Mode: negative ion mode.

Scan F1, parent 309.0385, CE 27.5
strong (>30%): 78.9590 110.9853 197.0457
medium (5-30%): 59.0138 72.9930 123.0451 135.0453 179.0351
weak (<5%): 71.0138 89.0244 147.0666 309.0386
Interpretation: Ranked ion formulas (unconfirmed): C10H14O9P- (score 0.58, explains 100%). If right, neutral C10H15O9P, [M-H]-. If C10H14O9P-: fragments: 197.0457 C9H9O5-, 179.0351 C9H7O4-, 147.0666 C6H11O4-, 135.0453 C8H7O2-, 123.0451 C7H7O2-, 110.9853 CH4O4P-, 78.9590 O3P-, 72.9930 C2HO3-, 59.0138 C2H3O2-.

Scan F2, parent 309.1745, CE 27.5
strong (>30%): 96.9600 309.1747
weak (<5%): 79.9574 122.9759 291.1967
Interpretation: [M-H]- of C14H30O5S; probably C12-ae1s (tentative), CCCCCCCCCCCCOCCOS(=O)(=O)O or a near isomer. Confidence 0.81.
Peak assignments: 96.9600 HO4S-; 309.1747 C14H29O5S- precursor
Candidates for C14H30O5S [M-H]-, with the chance of each: C12-ae1s (tentative), CCCCCCCCCCCCOCCOS(=O)(=O)O (0.81); none of these (0.19)

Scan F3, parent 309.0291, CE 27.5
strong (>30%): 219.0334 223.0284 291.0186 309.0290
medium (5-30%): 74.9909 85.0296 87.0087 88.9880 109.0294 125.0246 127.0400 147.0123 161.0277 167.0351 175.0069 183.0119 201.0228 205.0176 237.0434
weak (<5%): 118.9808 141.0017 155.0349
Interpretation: Ranked ion formulas (unconfirmed): C10H13O9S- (score 0.53, explains 100%); C12H10N2O6P- (score 0.16, explains 94%). If right, neutral C10H14O9S, [M-H]-. If C10H13O9S-: assigned ions: 291.0186 C10H11O8S-, 237.0434 C8H13O6S-, 223.0284 C7H11O6S-, 219.0334 C8H11O5S-, 205.0176 C7H9O5S-, 201.0228 C8H9O4S-, 183.0119 C8H7O3S-, 175.0069 C6H7O4S-, 167.0351 C8H7O4-, 161.0277 C6H9O3S-, 155.0349 C7H7O4-, 147.0123 C5H7O3S-, 141.0017 C6H5O2S-, 127.0400 C6H7O3-, 125.0246 C6H5O3-, 118.9808 C3H3O3S-, 109.0294 C6H5O2-, 88.9880 C2HO4-, 87.0087 C3H3O3-, 85.0296 C4H5O2-, 74.9909 C2H3OS-. Mass differences fit H2O to 291.0186, C3H2O3 to 223.0284.

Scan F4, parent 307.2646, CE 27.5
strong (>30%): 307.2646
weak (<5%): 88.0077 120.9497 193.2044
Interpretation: Tentative composition C20H35O2-.

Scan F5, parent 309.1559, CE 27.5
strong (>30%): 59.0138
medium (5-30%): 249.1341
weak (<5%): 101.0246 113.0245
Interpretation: C13H25O8-; most likely C11H22O6 as [M+CH3COO]-. No structure assigned. Confidence 0.85.
Peak assignments: 59.0138 C2H3O2-; 249.1341 C11H21O6- loss of C2H4O2

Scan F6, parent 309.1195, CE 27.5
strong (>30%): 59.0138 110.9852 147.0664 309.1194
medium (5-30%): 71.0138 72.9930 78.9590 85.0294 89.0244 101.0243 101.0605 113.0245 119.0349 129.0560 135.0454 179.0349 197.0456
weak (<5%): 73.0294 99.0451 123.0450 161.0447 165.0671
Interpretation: C12H21O9-; most likely C12H22O9 as [M-H]-. No structure assigned. Confidence 0.81.
Peak assignments: 59.0138 C2H3O2-; 71.0138 C3H3O2-; 72.9930 C2HO3-; 73.0294 C3H5O2-; 85.0294 C4H5O2-; 89.0244 C3H5O3-; 99.0451 C5H7O2-; 101.0243 C4H5O3-; 101.0605 C5H9O2-; 113.0245 C5H5O3-; 119.0349 C4H7O4-; 123.0450 C7H7O2-; 129.0560 C6H9O3-; 135.0454 C8H7O2-; 147.0664 C6H11O4-; 161.0447 C6H9O5-; 179.0349 C9H7O4-; 197.0456 C9H9O5-; 309.1194 C12H21O9- precursor
Candidates for C12H22O9 [M-H]-, with the chance of each: CC1OCC(OC2OC(CO)C(O)C(O)C2O)C(O)C1O (0.17); CC1CC(O)C(O)C(OC2C(O)OC(CO)C(O)C2O)O1 (0.10); CC1OC(CO)C(O)C1OC1OC(CO)C(O)C(O)C1O (0.08); OCC1OCC(O)CC1OC1OC(CO)C(O)C(O)C1O (0.04); none of these (0.61)

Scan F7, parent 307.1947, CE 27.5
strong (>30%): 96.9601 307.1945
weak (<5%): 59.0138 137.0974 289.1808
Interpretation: Tentative composition C15H31O4S-. Class: Organic sulfuric acids and derivatives. Confidence 0.63.
Peak assignments: 96.9601 HO4S-; 137.0974 C9H13O-; 307.1945 C15H31O4S- precursor

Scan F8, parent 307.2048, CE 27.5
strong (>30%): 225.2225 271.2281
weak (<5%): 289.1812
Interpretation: Tentatively hydroxyhexadecanoate, CCCCCCCCCCCCCCC(O)C(=O)O or a related isomer (C16H32O3, [M+Cl]-). Class: Fatty Acyls. Confidence 0.55.
Peak assignments: 225.2225 C15H29O- loss of CH3ClO2; 271.2281 C16H31O3- loss of HCl
Candidates for C16H32O3 [M+Cl]-, with the chance of each: hydroxyhexadecanoate, CCCCCCCCCCCCCCC(O)C(=O)O (0.27); 7-hydroxyhexadecanoic acid, CCCCCCCCCC(O)CCCCCC(=O)O (0.09); 16-hydroxypalmitic acid, O=C(O)CCCCCCCCCCCCCCCO (0.09); none of these (0.55)

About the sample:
Organism listed for the study: Coptis chinensis
MS platform: Q Exactive
Project: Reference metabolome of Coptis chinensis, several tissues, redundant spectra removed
